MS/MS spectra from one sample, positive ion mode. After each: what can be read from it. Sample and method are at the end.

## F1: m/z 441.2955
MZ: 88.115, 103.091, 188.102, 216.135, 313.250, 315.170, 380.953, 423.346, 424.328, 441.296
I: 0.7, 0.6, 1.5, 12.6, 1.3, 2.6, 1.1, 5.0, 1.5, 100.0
label: -, -, -, -, C20H34NaO+, -, -, -, -, C26H42NaO4+ precursor
-> [M+Na]+ of C26H42O4; probably Diisononyl phthalate, CC(C)CCCCCCOC(=O)c1ccccc1C(=O)OCCCCCCC(C)C or a near isomer. Likely class: Benzene and substituted derivatives. This ion alone may not settle the call. tR 4.5 min.

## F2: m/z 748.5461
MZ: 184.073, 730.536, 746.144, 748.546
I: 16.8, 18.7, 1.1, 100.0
label: C5H15NO4P+, C40H77NO8P+, -, C40H79NO9P+ precursor
-> Tentative composition C40H79NO9P+. tR 4.4 min.

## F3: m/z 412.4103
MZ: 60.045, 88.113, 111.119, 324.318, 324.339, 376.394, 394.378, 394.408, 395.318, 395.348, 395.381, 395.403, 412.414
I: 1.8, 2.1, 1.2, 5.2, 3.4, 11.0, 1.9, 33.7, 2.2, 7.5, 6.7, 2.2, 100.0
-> Fragments with one fitting formula: 88.113 C5H14N+, 60.045 C2H6NO+. tR 4.9 min.

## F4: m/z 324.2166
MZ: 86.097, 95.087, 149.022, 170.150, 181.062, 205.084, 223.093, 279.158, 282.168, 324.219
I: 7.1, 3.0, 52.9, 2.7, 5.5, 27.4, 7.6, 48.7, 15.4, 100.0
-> Tentative composition C18H30NO4+. This scan alone may not settle the call. tR 4.5 min.

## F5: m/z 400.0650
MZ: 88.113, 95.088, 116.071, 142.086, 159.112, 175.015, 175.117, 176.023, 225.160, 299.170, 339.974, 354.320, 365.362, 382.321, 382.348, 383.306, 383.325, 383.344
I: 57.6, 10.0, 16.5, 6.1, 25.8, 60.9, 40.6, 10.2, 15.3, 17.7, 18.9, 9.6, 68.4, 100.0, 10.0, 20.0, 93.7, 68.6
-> Fragments with one fitting formula: 142.086 C7H12NO2+, 116.071 C5H10NO2+, 88.113 C5H14N+. tR 3.7 min.

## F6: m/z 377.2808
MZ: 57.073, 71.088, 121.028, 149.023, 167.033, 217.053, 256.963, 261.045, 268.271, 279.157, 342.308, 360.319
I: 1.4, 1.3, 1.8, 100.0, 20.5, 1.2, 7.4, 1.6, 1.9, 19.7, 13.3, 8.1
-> Tentative formulas, best first: C20H42O4P+ (score 0.51, explains 45%). The first would be C20H41O4P as [M+H]+. tR 3.7 min.

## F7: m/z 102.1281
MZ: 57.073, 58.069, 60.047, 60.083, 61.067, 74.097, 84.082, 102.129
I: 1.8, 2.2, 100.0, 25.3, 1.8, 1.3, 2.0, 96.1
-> Tentative composition C6H16N+. tR 4.5 min.

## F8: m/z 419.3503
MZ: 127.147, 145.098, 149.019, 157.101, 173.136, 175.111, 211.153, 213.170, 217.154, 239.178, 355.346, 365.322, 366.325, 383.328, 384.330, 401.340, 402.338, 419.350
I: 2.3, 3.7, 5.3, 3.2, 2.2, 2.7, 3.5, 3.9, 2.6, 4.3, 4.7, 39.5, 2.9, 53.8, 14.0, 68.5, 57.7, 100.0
label: -, -, -, C12H13+, -, -, -, -, -, -, -, C27H41+, -, C27H43O+, -, C27H45O2+, -, C27H47O3+ precursor
-> Ion C27H47O3+, likely [M+H]+ of C27H46O3; structure open. tR 3.7 min.
Candidates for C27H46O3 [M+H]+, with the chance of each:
  cholestan-6-oxo-3,5-diol (LMST01010126), CC(C)CCCC(C)C1CCC2C3CC(=O)C4(O)CC(O)CCC4(C)C3CCC12C 0.06
  CC(C)CCCC(C)C1CCC2C3CC(O)C4(O)C(=O)CCCC4(C)C3CCC12C 0.04
  CC(C)CCCC(C)C1CCC2C3=C(O)CC4(O)CC(O)CCC4(C)C3CCC21C 0.03
  CC(C)CCCC(C)C1CCC2C3C(C)CC(=O)C(C)(CCC(=O)O)C3CCC12C 0.03
  none of these 0.84

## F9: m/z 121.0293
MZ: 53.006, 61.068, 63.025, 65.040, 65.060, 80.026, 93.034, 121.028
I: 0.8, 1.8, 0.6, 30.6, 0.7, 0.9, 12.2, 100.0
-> Mass differences fit CO to 93.034. Fragments with one fitting formula: 93.034 C6H5O+. tR 4.0 min.

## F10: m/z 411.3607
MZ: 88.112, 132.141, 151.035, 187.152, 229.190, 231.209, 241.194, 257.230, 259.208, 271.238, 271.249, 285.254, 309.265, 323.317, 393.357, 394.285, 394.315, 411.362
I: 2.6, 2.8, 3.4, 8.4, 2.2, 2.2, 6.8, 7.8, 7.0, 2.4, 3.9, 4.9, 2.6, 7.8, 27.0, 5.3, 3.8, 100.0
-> Tentative composition C29H47O+. tR 3.9 min.

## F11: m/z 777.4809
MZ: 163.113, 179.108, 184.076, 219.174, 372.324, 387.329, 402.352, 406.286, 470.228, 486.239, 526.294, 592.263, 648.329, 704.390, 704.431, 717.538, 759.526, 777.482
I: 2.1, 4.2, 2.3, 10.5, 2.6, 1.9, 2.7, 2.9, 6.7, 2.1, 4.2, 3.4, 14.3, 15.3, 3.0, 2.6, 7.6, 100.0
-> Fragments with one fitting formula: 163.113 C11H15O+. tR 3.6 min.

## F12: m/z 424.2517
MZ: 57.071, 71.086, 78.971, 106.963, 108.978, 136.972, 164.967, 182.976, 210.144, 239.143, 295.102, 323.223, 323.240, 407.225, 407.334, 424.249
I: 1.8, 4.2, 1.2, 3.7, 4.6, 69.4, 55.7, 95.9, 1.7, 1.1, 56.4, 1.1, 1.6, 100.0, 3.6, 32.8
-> Ion C20H42NO4S2+, likely [M+NH4]+ of C20H38O4S2; structure open. tR 4.0 min.

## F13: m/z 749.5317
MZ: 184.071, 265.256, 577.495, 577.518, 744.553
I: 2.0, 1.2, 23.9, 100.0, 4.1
label: -, -, C33H70O5P+, C37H69O4+, -
-> Ion C40H78O10P+, likely [M+H]+ of C40H77O10P; structure open. Likely class: Glycerophospholipids. tR 6.0 min.

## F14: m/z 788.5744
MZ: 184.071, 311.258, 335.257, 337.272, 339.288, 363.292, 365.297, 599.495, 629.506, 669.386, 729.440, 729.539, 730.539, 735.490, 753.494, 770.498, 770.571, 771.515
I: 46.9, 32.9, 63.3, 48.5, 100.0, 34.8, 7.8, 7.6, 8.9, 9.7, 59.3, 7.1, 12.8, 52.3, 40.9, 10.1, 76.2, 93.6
label: -, C19H35O3+, C21H35O3+, C21H37O3+, C21H39O3+, C26H37N+•, -, -, C40H70O3P+, -, -, C41H78O8P+, C40H77NO8P+, -, -, -, C43H81NO8P+, -
-> Tentatively the lipid PS O-37:2 (C43H82NO9P, [M+H]+). tR 5.0 min.

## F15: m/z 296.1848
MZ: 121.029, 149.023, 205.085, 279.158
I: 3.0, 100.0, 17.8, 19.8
label: -, C8H5O3+, -, C16H23O4+
-> [M+NH4]+ of C16H22O4; probably Dibutyl phthalate, CCCCOC(=O)c1ccccc1C(=O)OCCCC or a near isomer. Likely class: Benzene and substituted derivatives. tR 4.4 min.
Candidates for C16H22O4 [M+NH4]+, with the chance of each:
  Dibutyl phthalate, CCCCOC(=O)c1ccccc1C(=O)OCCCC 0.45
  Diisobutyl phthalate, CC(C)COC(=O)c1ccccc1C(=O)OCC(C)C 0.03
  none of these 0.52

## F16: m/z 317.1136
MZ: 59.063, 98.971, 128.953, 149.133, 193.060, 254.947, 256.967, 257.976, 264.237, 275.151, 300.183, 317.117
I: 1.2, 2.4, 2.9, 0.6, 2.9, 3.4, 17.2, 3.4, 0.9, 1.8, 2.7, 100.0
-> The ion is C16H22KO4+. This ion alone may not settle the call. tR 4.3 min.

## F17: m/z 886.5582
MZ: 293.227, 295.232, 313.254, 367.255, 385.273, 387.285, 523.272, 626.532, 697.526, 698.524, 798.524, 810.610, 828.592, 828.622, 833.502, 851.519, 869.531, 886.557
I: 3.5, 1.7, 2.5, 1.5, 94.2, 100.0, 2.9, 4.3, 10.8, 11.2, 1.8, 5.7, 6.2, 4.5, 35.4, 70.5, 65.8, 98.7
label: -, -, -, -, -, -, -, -, -, -, -, -, -, -, -, C50H76O9P+, C50H78O10P+, C50H81NO10P+ precursor
-> The ion is C50H81NO10P+. Likely class: Glycerophospholipids. tR 5.1 min.

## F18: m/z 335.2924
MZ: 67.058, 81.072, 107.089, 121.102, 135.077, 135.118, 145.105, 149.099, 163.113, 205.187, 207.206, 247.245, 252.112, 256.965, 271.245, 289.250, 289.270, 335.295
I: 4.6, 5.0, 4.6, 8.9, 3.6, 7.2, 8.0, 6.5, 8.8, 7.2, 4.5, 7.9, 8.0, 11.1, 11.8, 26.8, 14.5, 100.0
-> Tentative composition C22H39O2+. tR 5.1 min.

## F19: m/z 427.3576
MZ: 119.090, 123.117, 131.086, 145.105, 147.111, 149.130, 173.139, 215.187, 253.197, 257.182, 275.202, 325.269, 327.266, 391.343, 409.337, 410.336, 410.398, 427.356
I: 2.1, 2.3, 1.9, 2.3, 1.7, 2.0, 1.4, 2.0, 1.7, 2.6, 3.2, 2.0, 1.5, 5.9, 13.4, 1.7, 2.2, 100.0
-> Fragments with one fitting formula: 131.086 C10H11+, 123.117 C9H15+. tR 4.3 min.

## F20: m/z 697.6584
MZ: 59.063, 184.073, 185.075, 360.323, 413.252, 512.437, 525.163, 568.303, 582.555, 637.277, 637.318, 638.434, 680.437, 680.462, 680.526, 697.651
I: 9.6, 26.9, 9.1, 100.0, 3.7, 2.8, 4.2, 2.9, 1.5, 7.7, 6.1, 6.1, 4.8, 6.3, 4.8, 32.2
label: -, -, -, C22H43NNaO+, -, -, -, -, -, -, -, -, -, -, -, C44H86N2NaO2+ precursor
-> Probably FA 22:1 amide, C22H43NO, as [2M+Na]+. This ion alone may not settle the call. tR 4.6 min.

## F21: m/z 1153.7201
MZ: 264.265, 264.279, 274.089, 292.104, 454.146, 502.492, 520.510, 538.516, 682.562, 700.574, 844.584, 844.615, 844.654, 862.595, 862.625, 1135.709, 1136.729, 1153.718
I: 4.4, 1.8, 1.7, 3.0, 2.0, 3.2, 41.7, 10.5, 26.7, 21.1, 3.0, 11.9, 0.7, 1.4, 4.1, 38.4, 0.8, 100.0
label: -, -, -, C11H18NO8+, -, -, -, -, C40H76NO7+, C40H78NO8+, -, C46H86NO12+, -, -, C46H88NO13+, C57H103N2O20+, -, C57H105N2O21+ precursor
-> The ion is C57H105N2O21+. Likely class: Sphingolipids. tR 4.9 min.

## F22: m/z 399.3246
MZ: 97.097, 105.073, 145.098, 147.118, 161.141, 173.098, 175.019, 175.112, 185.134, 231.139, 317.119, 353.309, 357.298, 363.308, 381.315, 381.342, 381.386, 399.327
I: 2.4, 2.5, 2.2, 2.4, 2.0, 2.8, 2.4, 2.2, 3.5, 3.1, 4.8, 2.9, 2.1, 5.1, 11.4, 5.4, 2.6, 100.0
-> The ion is C27H43O2+. tR 4.3 min.

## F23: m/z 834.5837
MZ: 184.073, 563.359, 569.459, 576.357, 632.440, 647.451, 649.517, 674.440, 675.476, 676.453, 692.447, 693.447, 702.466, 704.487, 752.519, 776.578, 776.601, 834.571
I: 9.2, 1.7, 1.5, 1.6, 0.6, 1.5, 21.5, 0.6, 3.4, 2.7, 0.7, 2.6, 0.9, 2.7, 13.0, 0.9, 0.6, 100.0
label: C5H15NO4P+, -, -, -, -, C31H68O11P+, -, -, -, C35H67NO9P+, -, -, C37H69NO9P+, C37H71NO9P+, -, C42H83NO9P+, -, -
-> Tentative composition C44H85NO11P+. This ion alone may not settle the call. tR 5.6 min.

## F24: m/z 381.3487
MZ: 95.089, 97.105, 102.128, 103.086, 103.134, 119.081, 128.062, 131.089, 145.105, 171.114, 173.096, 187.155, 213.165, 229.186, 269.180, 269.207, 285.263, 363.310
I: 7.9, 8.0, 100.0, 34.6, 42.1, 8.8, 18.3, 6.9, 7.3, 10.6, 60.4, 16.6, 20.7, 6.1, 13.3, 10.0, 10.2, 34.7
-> Tentative composition C28H45+. This ion alone may not settle the call. tR 5.0 min.

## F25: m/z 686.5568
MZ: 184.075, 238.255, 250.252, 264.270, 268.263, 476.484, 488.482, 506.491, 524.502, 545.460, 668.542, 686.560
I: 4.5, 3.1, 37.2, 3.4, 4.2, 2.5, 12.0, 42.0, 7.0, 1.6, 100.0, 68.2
label: C12H10NO+, -, C17H32N+, -, C17H34NO+, -, C33H62NO+, C33H64NO2+, C33H66NO3+, -, C39H74NO7+, C39H76NO8+ precursor
-> Tentatively the lipid HexCer 33:1;O2 (C39H75NO8, [M+H]+). tR 5.8 min.

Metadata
Organism or sample type: Homo sapiens
Study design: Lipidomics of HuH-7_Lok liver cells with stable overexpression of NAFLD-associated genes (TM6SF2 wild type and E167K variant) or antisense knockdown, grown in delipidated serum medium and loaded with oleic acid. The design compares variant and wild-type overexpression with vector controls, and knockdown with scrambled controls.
Time: 24 hours
Method: positive mode QTOF
Genotype: scrambled control
Material: cells
Strain: HuH-7_Lok
Medium: delipidated serum DMEM
Treatment: BSA-oleic acid
Dose: 200 uM
Data set: Metabolomics Workbench ST000680 - GNPS - Functional genomics study on Non Alcoholic fatty liver disease (NAFLD) - part III
